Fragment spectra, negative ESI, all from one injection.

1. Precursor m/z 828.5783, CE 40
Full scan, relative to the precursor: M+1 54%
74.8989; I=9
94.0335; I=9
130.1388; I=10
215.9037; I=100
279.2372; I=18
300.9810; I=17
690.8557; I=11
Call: Tentative composition C45H83NO10P-. This scan alone may not settle the call. Much of the strong signal is not assigned to this ion. Observed at 7.4 min.

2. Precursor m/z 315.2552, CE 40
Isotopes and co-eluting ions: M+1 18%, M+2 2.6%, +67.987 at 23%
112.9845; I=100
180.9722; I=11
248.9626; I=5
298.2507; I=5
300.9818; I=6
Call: The ion is C18H35O4-. This scan alone may not settle the call. Much of the strong signal is not assigned to this ion. Observed at 7.4 min.

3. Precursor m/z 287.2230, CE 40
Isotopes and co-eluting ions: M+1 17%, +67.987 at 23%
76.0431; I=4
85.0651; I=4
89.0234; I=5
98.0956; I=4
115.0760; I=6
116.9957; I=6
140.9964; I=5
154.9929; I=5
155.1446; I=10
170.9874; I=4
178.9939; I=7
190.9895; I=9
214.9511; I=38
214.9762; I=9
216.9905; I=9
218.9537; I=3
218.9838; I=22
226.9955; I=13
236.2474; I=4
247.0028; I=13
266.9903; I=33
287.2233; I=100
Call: No confident formula. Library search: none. Observed at 7.4 min.

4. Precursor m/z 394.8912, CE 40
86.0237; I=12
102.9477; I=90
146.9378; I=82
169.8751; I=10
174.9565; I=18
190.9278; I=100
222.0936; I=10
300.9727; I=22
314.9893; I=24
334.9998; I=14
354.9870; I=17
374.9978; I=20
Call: Likely inorganic or metal-containing ion. The spectrum may be mixed. Observed at 7.4 min.

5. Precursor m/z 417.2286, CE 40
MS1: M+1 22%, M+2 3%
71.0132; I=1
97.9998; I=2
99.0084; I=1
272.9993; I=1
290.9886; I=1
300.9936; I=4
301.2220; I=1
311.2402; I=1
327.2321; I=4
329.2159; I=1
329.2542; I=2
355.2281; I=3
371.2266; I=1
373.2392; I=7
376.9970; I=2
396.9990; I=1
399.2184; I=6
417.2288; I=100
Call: No confident formula. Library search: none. Observed at 7.4 min.

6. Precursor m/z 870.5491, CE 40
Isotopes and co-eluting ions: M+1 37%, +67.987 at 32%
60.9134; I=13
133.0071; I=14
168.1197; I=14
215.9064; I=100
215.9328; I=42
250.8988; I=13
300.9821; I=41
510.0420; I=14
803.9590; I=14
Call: Tentative composition C46H81NO12P-. This scan alone may not settle the call. Much of the strong signal is not assigned to this ion. Observed at 7.4 min.

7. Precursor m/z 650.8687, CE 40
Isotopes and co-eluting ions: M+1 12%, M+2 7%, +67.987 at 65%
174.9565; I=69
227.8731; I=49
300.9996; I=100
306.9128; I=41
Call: Likely inorganic or metal-containing ion. Observed at 7.4 min.

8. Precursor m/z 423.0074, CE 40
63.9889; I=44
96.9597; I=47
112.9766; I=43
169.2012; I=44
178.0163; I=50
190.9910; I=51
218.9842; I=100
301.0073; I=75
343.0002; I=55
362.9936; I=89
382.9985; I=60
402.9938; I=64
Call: Likely inorganic or metal-containing ion. This scan alone may not settle the call. The spectrum may be mixed. Observed at 7.4 min.

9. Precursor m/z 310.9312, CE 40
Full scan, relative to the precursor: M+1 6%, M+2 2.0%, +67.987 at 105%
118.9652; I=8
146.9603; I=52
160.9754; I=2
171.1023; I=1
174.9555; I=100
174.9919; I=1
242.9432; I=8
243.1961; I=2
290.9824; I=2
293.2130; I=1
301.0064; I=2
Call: Likely inorganic or metal-containing ion. Observed at 7.4 min.

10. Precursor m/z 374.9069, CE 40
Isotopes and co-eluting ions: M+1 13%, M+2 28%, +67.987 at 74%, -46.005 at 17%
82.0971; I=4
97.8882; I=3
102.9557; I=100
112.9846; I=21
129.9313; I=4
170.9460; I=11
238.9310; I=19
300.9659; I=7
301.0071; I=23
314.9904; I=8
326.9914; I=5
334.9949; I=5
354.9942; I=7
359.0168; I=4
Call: Probably not a sample metabolite as such: salt cluster ion, C5H5O10ClNa5-. This scan alone may not settle the call. Observed at 7.4 min.

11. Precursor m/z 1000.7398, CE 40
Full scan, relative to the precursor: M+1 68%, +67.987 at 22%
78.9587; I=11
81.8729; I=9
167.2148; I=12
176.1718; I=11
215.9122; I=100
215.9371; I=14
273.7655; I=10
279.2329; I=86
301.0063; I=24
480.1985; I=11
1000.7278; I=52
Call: Tentative composition C59H103NO9P-. This scan alone may not settle the call. Observed at 7.4 min.

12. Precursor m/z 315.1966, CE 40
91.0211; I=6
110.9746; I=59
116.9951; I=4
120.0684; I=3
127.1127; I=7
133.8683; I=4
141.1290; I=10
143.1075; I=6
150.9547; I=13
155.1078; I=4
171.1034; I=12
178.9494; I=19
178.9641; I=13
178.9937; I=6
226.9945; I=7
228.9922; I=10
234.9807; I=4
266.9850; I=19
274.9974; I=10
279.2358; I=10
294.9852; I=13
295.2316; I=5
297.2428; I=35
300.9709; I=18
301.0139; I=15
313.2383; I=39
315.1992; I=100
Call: Tentative composition C20H27O3-. This ion alone may not settle the call. The spectrum may be mixed. Observed at 7.4 min.

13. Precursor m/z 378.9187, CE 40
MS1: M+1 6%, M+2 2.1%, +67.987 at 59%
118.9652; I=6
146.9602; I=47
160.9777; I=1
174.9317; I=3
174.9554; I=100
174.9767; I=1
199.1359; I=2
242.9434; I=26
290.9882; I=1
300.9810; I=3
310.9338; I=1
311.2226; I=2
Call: Likely inorganic or metal-containing ion. Observed at 7.5 min.

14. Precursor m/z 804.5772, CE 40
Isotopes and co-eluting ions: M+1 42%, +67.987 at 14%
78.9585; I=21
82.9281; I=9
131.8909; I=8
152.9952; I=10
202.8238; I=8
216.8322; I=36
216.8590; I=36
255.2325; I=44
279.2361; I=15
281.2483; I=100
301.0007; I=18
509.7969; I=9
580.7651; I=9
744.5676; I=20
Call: The ion is C43H83NO10P-. Observed at 7.5 min.

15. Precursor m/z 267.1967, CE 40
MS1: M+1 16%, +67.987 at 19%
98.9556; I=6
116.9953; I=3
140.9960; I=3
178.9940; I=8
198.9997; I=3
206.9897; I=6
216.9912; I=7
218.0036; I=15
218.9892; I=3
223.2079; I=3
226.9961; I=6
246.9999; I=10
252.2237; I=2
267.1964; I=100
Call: Tentative composition C16H27O3-. This scan alone may not settle the call. Observed at 7.5 min.

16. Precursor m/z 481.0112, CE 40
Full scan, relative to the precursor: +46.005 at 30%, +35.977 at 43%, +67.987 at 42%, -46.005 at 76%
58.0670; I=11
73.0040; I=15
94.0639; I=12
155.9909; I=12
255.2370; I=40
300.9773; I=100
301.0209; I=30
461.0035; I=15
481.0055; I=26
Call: Tentative composition C15H12F7N2O4S2-. This ion alone may not settle the call. Observed at 7.5 min.
Peaks: 461.0035 C15H11F6N2O4S2- (loss of HF) | 481.0055 C15H12F7N2O4S2- precursor

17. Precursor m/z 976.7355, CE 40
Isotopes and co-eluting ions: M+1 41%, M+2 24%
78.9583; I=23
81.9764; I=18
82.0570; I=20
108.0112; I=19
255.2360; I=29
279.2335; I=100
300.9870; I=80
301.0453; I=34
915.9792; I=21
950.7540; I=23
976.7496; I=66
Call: Tentative composition C57H103NO9P-. This scan alone may not settle the call. Observed at 7.5 min.

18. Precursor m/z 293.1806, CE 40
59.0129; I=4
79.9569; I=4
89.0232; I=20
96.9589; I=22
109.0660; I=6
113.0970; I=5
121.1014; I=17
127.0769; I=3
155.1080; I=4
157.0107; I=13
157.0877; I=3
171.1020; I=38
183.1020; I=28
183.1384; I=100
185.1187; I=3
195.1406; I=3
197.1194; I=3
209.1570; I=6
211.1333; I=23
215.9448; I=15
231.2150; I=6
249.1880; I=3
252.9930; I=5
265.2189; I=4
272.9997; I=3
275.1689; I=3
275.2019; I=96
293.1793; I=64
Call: No confident formula. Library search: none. The spectrum may be mixed. Observed at 7.5 min.

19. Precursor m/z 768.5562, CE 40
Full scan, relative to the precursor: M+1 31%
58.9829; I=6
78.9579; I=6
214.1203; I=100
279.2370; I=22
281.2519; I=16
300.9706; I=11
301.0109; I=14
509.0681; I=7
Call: A weak lead: PE 38:3, C43H80NO8P, [M-H]-. Observed at 7.5 min.
Peaks: 78.9579 O3P- | 214.1203 C7H21NO4P- | 301.0109 C11H10O8P-

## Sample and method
Sample origin: Triticum aestivum
Mass spectrometer: Thermo Q Exactive HF-X Orbitrap
Preparation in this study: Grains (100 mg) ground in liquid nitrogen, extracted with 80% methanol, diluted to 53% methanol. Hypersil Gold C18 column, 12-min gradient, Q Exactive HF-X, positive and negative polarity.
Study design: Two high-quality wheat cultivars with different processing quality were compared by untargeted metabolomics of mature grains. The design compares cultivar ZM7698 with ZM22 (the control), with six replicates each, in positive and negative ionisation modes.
Extract: 80% methanol
Strain: Zhoumai 22
Method: negative polarity, C18
Material: grain
Study: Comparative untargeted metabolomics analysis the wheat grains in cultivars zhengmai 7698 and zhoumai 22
